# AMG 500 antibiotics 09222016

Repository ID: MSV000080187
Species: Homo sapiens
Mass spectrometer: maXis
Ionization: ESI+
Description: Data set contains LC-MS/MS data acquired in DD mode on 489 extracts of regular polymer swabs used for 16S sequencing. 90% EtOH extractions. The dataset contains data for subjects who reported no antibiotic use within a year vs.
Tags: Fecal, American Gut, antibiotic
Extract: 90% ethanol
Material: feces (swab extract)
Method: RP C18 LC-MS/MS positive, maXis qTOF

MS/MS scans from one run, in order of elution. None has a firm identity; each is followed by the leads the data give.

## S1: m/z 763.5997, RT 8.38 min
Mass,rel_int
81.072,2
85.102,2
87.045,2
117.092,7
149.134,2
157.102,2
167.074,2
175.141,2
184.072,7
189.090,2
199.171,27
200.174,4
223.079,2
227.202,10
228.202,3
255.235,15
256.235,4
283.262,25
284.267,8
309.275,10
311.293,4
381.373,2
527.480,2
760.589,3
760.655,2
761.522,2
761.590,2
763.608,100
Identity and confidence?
Small ions: 157.102 C12H13+, 149.134 C11H17+, 87.045 C4H7O2+, 85.102 C6H13+. No confident formula. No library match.

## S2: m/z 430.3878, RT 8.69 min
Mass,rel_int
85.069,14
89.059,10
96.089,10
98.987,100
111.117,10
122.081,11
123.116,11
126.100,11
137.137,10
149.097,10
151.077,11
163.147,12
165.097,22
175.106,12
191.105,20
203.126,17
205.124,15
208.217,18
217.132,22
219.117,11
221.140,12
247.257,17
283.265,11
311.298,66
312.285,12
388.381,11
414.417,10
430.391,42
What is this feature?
Neutral losses: C2H2O to 388.381. Small ions: 111.117 C8H15+. No confident formula. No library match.

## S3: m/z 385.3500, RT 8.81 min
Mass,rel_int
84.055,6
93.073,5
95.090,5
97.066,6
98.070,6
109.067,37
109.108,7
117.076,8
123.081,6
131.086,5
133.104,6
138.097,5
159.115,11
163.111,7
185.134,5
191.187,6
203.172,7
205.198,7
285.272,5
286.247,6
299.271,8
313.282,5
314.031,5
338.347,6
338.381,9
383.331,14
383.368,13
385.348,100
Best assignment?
Small ions: 131.086 C10H11+, 109.067 C7H9O+. No confident formula. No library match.

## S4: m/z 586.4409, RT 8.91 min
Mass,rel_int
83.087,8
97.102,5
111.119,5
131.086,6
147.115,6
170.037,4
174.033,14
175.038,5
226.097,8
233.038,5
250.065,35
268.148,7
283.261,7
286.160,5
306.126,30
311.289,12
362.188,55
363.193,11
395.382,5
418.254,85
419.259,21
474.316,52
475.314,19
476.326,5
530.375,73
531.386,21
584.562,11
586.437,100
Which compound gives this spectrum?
Small ions: 131.086 C10H11+, 97.102 C7H13+, 83.087 C6H11+. No confident formula. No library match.

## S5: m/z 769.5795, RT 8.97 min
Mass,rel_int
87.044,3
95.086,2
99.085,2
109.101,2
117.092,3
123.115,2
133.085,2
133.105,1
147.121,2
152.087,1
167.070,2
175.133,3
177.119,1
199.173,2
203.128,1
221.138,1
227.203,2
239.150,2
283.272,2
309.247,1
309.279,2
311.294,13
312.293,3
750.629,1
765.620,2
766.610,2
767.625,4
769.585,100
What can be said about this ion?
Small ions: 117.092 C6H13O2+, 95.086 C7H11+, 87.044 C4H7O2+. No confident formula. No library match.

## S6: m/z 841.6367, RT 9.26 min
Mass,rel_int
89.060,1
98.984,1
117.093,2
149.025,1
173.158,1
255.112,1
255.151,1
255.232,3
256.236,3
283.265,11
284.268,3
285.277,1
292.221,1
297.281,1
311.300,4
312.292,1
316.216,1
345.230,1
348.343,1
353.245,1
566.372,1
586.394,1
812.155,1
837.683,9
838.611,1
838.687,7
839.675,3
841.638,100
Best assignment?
Small ions: 117.093 C6H13O2+, 89.060 C4H9O2+. No confident formula. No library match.

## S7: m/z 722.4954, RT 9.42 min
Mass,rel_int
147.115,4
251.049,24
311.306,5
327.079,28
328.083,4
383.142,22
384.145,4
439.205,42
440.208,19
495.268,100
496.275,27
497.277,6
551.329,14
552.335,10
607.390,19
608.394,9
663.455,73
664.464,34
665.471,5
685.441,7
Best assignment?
Tentative composition C44H69NO5P+. Confidence 0.58.

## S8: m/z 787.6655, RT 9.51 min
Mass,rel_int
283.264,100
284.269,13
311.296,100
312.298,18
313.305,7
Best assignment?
Tentatively CCCCCCCCCCCCCCCCCC(=O)OCCOCCOCCOCCOCCOCCOC(=O)CCCCCCCCCCCCCCC or a related isomer (C46H90O9, [M+H]+). Confidence 0.65.
Possible structures for C46H90O9 [M+H]+ (probability): CCCCCCCCCCCCCCCCCC(=O)OCCOCCOCCOCCOCCOCCOC(=O)CCCCCCCCCCCCCCC, p=0.65 | none of these, p=0.35
